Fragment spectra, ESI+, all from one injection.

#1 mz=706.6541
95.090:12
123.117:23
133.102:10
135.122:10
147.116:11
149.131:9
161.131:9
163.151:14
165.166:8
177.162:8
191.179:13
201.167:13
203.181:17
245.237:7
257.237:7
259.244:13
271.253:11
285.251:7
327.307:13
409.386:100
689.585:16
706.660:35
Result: By mass alone: 133.102 C10H13+, 123.117 C9H15+. Retention time: 10.0 min.

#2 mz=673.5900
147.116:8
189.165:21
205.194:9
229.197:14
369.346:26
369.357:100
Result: Ion formula probably C45H78NaO2+. This scan alone may not settle the call. Retention time: 10.7 min.

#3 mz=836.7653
88.114:54
313.273:4
523.470:20 <C33H63O4+>
549.485:55 <C35H65O4+>
551.499:52
563.464:8
575.502:11
577.516:100 <C37H69O4+>
579.524:3
605.544:14
819.698:9
834.042:3
Result: Ion formula probably C52H102NO6+. Class: Glycerolipids. This scan alone may not settle the call. Retention time: 9.9 min.

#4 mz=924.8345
201.164:3
295.243:5 <C22H31+>
313.258:19
315.268:6 <C22H35O+>
339.289:9 <C21H39O3+>
575.502:46 <C37H67O4+>
577.517:78 <C37H69O4+>
599.503:3
601.517:23 <C39H69O4+>
603.532:39 <C39H71O4+>
623.502:4
625.516:98 <C41H69O4+>
627.532:42 <C41H71O4+>
629.549:3
651.531:100
653.547:5 <C43H73O4+>
889.761:7
907.771:92
921.824:5
Result: Ion formula probably C60H110NO5+. Another ion of the same compound would help confirm this. Retention time: 10.4 min.

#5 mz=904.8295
88.114:6
102.129:23
575.499:1
577.519:1 <C37H69O4+>
589.535:1
601.519:1
603.533:4 <C39H71O4+>
886.829:1
887.736:1
904.820:100
Result: Ion formula probably C57H110NO6+. This scan alone may not settle the call. Retention time: 10.2 min.

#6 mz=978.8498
60.083:1
102.128:22 <C6H16N+>
116.142:1 <C7H18N+>
430.370:1 <C28H48NO2+>
599.487:1
961.647:1
961.765:2
961.821:4 <C63H109O6+ (NH3 lost)>
978.836:100
Result: Ion formula probably C63H112NO6+. This scan alone may not settle the call. Retention time: 10.0 min.

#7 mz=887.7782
59.063:5
261.222:2 <C18H29O+>
263.235:6 <C18H31O+>
313.274:4 <C19H37O3+>
337.270:3 <C16H37N2O5+>
543.481:3 <C36H63O3+>
565.502:3
573.485:19
575.498:28 <C32H67N2O6+>
576.509:3
577.069:5
577.514:15 <C32H69N2O6+>
599.499:25
601.516:22
603.526:2
786.601:6
837.726:4 <C54H95NO5+•>
855.737:8 <C54H97NO6+•>
869.823:3
870.759:4 <C55H100NO6+ (NH3 lost)>
872.784:3
887.776:100 <C55H103N2O6+ (precursor)>
Result: Ion formula probably C55H103N2O6+. Another ion of the same compound would help confirm this. Retention time: 10.2 min.

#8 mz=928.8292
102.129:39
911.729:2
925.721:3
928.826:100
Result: Ion formula probably C59H110NO6+. This scan alone may not settle the call. Retention time: 10.0 min.

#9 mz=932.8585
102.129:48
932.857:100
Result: Ion formula C59H114NO6+; adduct and structure open. Class: Glycerolipids. This scan alone may not settle the call. Retention time: 10.4 min.

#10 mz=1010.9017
102.128:32
370.347:2 <C26H44N+>
577.510:15 <C36H67NO4+•>
577.532:4 <C41H69O+>
579.532:1 <C37H71O4+>
603.508:6
603.528:5
850.770:4 <C56H100NO4+>
876.789:27 <C59H104O4+•>
876.816:11 <C59H106NO3+>
1010.908:100 <C65H120NO6+ (precursor)>
Result: Ion formula probably C65H120NO6+. This scan alone may not settle the call. Retention time: 10.6 min.

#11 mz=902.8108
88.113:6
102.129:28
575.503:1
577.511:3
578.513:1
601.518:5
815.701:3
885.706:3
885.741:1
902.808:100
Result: By mass alone: 102.129 C6H16N+, 88.113 C5H14N+. Retention time: 10.0 min.

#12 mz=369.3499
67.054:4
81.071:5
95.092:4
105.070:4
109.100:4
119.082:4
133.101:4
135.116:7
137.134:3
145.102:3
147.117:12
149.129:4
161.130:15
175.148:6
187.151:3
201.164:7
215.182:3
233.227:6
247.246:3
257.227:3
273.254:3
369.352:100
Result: Ion formula C27H45+; adduct and structure open. Retention time: 10.4 min.

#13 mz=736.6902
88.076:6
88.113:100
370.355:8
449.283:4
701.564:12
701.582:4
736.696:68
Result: Ion formula probably C50H90NO2+. This scan alone may not settle the call. Retention time: 10.8 min.

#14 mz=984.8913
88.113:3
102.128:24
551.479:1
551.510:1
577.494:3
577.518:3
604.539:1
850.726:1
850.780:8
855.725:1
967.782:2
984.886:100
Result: By mass alone: 102.128 C6H16N+, 88.113 C5H14N+. Retention time: 10.6 min.

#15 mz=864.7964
88.114:28
313.277:2
549.482:2
551.502:29 <C35H67O4+>
559.468:2
561.479:5
563.500:4 <C36H67O4+>
565.501:2
575.496:6
575.515:2
577.519:39 <C37H69O4+>
579.523:7
585.473:1
591.492:2
599.496:2
601.513:1
605.547:3 <C39H73O4+>
763.587:2
847.733:6
862.027:3
864.784:100
Result: Ion formula C54H106NO6+; adduct and structure open. Class: Glycerolipids. This scan alone may not settle the call. Retention time: 10.2 min.

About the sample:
Species: Homo sapiens
Study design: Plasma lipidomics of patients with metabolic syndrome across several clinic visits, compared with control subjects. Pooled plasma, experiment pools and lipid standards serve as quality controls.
Sample metadata: clinical group: metabolic syndrome; time: visit 4; material: plasma
Data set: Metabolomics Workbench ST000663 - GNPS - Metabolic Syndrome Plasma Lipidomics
